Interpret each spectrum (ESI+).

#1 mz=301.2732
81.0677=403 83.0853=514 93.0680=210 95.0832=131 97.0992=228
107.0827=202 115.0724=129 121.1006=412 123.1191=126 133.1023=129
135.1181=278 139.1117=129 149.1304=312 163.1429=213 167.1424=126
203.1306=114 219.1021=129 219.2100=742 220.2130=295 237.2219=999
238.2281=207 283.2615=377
Precursor loses H2O to 283.2615. Ion formula C18H37O3+; adduct and structure open. Another ion of the same compound would help confirm this. RT 366 s.

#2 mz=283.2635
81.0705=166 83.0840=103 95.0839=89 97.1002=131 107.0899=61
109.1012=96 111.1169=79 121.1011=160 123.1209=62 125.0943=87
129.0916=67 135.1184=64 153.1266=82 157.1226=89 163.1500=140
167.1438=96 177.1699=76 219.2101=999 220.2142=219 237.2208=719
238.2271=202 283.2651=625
Precursor loses C2H6O to 237.2208. Tentative formulas, best first: C18H35O2+ 0.62. If right, neutral C18H34O2, [M+H]+. Under C18H35O2+: assigned ions: 237.2208 C16H29O+, 219.2101 C16H27+, 81.0705 C6H9+. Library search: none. RT 367 s.

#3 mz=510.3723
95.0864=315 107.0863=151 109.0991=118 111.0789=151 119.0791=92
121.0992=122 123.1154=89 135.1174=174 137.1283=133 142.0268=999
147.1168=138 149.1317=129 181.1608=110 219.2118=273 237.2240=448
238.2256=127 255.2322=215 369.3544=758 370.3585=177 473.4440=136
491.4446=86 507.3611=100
Precursor loses C2H8NO4P to 369.3544. Ion formula C29H53NO4P+; adduct and structure open. A better scan would help confirm this. RT 372 s.

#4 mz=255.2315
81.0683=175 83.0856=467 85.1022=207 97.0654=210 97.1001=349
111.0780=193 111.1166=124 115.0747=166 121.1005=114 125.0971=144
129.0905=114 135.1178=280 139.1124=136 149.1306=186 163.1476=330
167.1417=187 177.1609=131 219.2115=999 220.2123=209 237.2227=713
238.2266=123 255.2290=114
Ion formula C16H31O2+; adduct and structure open. A better scan would help confirm this. RT 373 s.

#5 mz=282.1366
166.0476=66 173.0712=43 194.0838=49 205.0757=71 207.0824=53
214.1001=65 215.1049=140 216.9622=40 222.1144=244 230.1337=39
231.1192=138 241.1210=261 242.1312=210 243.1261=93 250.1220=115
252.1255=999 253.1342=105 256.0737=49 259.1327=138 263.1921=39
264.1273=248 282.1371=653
Precursor loses CH2O to 252.1255, C2H4O2 to 222.1144. Tentative formulas, best first: C14H21ClN3O+ 0.36. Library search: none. RT 375 s.

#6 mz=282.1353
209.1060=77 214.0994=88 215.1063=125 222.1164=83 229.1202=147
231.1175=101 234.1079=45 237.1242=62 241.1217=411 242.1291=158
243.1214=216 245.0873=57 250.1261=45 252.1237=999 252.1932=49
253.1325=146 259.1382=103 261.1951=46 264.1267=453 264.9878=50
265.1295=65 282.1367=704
Precursor loses CH2O to 252.1237. Tentative formulas, best first: C14H21ClN3O+ 0.37. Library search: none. RT 376 s.

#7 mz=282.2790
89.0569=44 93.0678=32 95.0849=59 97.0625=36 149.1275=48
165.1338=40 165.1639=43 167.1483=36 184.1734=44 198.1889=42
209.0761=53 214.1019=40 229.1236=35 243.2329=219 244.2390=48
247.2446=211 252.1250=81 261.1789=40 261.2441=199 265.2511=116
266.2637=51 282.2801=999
Precursor loses NH3 to 265.2511. By mass alone: 165.1639 C12H21+, 95.0849 C7H11+. No confident formula. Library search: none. RT 381 s.

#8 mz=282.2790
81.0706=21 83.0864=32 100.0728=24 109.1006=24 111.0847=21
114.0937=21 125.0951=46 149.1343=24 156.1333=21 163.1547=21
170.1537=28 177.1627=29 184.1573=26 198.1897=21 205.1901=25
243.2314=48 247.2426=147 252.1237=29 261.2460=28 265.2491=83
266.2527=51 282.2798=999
Precursor loses H2O + NH3 to 247.2426. Fragment formulas: 170.1537 C10H20NO+, 125.0951 C8H13O+, 109.1006 C8H13+. Ion formula C18H36NO+; adduct and structure open. RT 382 s.

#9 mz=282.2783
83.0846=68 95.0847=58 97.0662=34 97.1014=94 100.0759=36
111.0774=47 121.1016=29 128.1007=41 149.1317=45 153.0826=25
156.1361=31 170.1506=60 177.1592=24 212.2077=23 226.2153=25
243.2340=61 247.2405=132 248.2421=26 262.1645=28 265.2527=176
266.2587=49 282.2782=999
Precursor loses H2O + NH3 to 247.2405, C4H8 to 226.2153. Main product ions: 265.2527 C18H33O+, 247.2405 C18H31+, 97.1014 C7H13+. Ion C18H36NO+, likely [M+H]+ of C18H35NO; structure open. Estimated probability 0.74. RT 382 s.

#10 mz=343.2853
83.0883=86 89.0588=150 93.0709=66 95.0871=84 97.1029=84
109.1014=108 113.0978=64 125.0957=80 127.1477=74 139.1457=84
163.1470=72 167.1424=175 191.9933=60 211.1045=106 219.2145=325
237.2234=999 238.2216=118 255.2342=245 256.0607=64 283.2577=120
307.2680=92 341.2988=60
Tentative composition C20H39O4+. A better scan would help confirm this. RT 385 s.

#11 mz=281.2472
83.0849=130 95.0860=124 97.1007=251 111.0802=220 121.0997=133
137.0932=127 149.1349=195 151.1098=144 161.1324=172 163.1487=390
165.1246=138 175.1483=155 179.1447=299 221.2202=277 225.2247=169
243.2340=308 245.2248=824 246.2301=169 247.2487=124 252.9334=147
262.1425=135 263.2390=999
Precursor loses 2 H2O to 245.2248. Peaks explained: 245.2248 C18H29+, 121.0997 C9H13+, 111.0802 C7H11O+, 97.1007 C7H13+. Ion formula C18H33O2+; adduct and structure open. RT 386 s.

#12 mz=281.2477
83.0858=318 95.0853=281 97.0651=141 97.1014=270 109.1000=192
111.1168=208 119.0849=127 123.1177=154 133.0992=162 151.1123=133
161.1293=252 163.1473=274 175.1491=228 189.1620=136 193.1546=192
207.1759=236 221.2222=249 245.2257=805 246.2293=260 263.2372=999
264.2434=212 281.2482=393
Precursor loses H2O to 263.2372, 2 H2O to 245.2257. Fragments: 263.2372 C18H31O+, 245.2257 C18H29+, 95.0853 C7H11+, 83.0858 C6H11+. Ion C18H33O2+, likely [M+H]+ of C18H32O2; structure open. Class: Fatty Acyls. Estimated probability 0.81. RT 387 s.

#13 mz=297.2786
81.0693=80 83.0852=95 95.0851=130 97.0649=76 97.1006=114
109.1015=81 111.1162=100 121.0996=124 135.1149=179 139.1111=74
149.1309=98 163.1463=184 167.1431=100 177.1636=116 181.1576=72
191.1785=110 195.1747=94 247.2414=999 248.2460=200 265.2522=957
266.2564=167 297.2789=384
Precursor loses CH4O to 265.2522. Ion C19H37O2+, likely [M+H]+ of C19H36O2; structure open. Class: Fatty Acyls. Estimated probability 0.95. RT 391 s.

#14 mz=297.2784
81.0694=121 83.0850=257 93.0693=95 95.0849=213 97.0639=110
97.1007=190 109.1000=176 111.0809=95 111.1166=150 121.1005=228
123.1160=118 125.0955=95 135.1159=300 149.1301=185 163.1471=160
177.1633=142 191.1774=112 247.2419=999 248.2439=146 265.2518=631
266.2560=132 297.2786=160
Precursor loses CH4O to 265.2518. Main product ions: 265.2518 C18H33O+, 247.2419 C18H31+, 135.1159 C10H15+. Ion C19H37O2+, likely [M+H]+ of C19H36O2; structure open. Class: Fatty Acyls. Estimated probability 0.84. RT 392 s.

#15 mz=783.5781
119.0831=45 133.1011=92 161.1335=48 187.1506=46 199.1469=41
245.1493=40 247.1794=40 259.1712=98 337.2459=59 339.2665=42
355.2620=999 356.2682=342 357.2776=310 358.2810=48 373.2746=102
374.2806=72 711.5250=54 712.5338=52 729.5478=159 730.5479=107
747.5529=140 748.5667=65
Precursor loses 2 H2O to 747.5529, 3 H2O to 729.5478. Assigned ions: 747.5529 C48H75O6+, 357.2776 C24H37O2+, 355.2620 C24H35O2+, 133.1011 C10H13+. Tentatively CC(CCC(=O)O)C1CCC2C3C(O)CC4CC(OC(=O)CCC(C)C5CCC6C7C(O)CC8CC(O)CCC8(C)C7CC(O)C56C)CCC4(C)C3CCC12C or a related isomer (C48H78O8, [M+H]+). Estimated probability 0.51. RT 399 s.
Structure candidates for C48H78O8 [M+H]+, most likely first: 27% CC(CCC(=O)O)C1CCC2C3C(O)CC4CC(OC(=O)CCC(C)C5CCC6C7C(O)CC8CC(O)CCC8(C)C7CC(O)C56C)CCC4(C)C3CCC12C; 12% CC(CCC(=O)OC1CCC2(C)C(C1)CC(O)C1C2CC(O)C2(C)C(C(C)CCC(=O)O)CCC12)C1CCC2C3CCC4CC(O)CCC4(C)C3CC(O)C12C; 7% CC(CCC(=O)OC1CCC2(C)C(C1)CC(O)C1C2CC(O)C2(C)C(C(C)CCC(=O)O)CCC12)C1CCC2C3C(O)CC4CC(O)CCC4(C)C3CCC12C; 54% none of these

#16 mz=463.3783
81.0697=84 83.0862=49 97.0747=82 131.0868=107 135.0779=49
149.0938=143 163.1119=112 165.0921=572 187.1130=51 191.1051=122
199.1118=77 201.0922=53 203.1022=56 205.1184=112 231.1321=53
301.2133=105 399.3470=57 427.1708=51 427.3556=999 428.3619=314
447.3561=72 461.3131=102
Precursor loses 2 H2O to 427.3556. Ion formula C29H51O4+; adduct and structure open. A better scan would help confirm this. RT 400 s.

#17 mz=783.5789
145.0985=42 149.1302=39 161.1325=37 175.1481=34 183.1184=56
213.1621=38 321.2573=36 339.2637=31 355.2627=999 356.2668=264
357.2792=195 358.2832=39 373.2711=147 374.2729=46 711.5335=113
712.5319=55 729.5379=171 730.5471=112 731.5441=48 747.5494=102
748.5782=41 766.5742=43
Fragment formulas: 747.5494 C48H75O6+, 729.5379 C48H73O5+, 711.5335 C48H71O4+, 373.2711 C24H37O3+, 357.2792 C24H37O2+, 355.2627 C24H35O2+. Tentatively CC(CCC(=O)O)C1CCC2C3C(O)CC4CC(OC(=O)CCC(C)C5CCC6C7C(O)CC8CC(O)CCC8(C)C7CC(O)C56C)CCC4(C)C3CCC12C or a related isomer (C48H78O8, [M+H]+). Estimated probability 0.51. RT 401 s.
Structure candidates for C48H78O8 [M+H]+, most likely first: 27% CC(CCC(=O)O)C1CCC2C3C(O)CC4CC(OC(=O)CCC(C)C5CCC6C7C(O)CC8CC(O)CCC8(C)C7CC(O)C56C)CCC4(C)C3CCC12C; 12% CC(CCC(=O)OC1CCC2(C)C(C1)CC(O)C1C2CC(O)C2(C)C(C(C)CCC(=O)O)CCC12)C1CCC2C3CCC4CC(O)CCC4(C)C3CC(O)C12C; 7% CC(CCC(=O)OC1CCC2(C)C(C1)CC(O)C1C2CC(O)C2(C)C(C(C)CCC(=O)O)CCC12)C1CCC2C3C(O)CC4CC(O)CCC4(C)C3CCC12C; 54% none of these

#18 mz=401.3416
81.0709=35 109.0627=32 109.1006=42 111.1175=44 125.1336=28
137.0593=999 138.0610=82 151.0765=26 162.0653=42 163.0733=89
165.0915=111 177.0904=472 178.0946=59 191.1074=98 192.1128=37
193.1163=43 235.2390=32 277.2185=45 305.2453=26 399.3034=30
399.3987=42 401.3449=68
Ion C27H45O2+, likely [M+H]+ of C27H44O2; structure open. A better scan would help confirm this. Estimated probability 0.73. RT 408 s.
Structure candidates for C27H44O2 [M+H]+, most likely first: 16% CC(=CCCC(C)CCCC1(C)CCc2cc(O)cc(C)c2O1)CCCC(C)C; 16% 2,8-dimethyl-2-(4,8,12-trimethyltridecyl)chromen-6-ol, Cc1cc(O)cc2c1OC(C)(CCCC(C)CCCC(C)CCCC(C)C)C=C2; 8% CC(=CCCC1(C)CCc2cc(O)cc(C)c2O1)CCCC(C)CCCC(C)C; 5% CC(C)=CCCC(C)CCCC(C)CCCC1(C)CCc2cc(O)cc(C)c2O1; 4% 2,8-dimethyl-2-(2,8,12-trimethyltridecyl)chromen-6-ol, Cc1cc(O)cc2c1OC(C)(CC(C)CCCCCC(C)CCCC(C)C)C=C2; 51% none of these

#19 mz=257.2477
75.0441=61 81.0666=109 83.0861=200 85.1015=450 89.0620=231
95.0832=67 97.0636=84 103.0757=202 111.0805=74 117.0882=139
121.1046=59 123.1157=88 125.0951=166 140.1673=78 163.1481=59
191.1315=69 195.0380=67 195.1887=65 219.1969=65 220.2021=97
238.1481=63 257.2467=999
Fragments: 103.0757 C5H11O2+, 85.1015 C6H13+. Ion formula C16H33O2+; adduct and structure open. RT 409 s.

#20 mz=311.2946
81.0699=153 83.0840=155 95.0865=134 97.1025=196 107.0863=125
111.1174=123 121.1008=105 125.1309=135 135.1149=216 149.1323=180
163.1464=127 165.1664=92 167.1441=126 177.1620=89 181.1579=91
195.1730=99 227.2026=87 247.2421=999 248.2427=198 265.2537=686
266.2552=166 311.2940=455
Ion formula C20H39O2+; adduct and structure open. A better scan would help confirm this. RT 411 s.

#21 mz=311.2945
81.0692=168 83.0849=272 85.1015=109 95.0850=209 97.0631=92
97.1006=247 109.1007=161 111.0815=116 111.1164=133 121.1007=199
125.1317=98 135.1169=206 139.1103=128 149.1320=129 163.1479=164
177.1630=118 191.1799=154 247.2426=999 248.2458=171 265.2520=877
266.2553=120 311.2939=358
Precursor loses C2H6O to 265.2520. Fragments: 265.2520 C18H33O+, 97.1006 C7H13+, 95.0850 C7H11+, 83.0849 C6H11+. Ion formula C20H39O2+; adduct and structure open. Class: Fatty Acyls. Estimated probability 1.00. RT 412 s.

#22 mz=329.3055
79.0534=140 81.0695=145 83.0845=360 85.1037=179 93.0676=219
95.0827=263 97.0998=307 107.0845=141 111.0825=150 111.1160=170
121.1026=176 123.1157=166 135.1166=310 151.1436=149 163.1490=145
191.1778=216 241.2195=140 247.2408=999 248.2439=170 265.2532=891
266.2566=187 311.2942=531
Precursor loses H2O to 311.2942. Ion formula C20H41O3+; adduct and structure open. A better scan would help confirm this. Estimated probability 0.96. RT 413 s.

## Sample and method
Source: Homo sapiens
MS platform: maXis
Study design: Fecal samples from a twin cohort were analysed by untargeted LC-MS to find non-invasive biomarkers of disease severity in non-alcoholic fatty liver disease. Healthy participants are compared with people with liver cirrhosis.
This injection: extract: methanol-water (1:1); method: reverse phase C18, ESI positive, maXis II; clinical group: healthy; material: feces
Dataset: twin study
Repository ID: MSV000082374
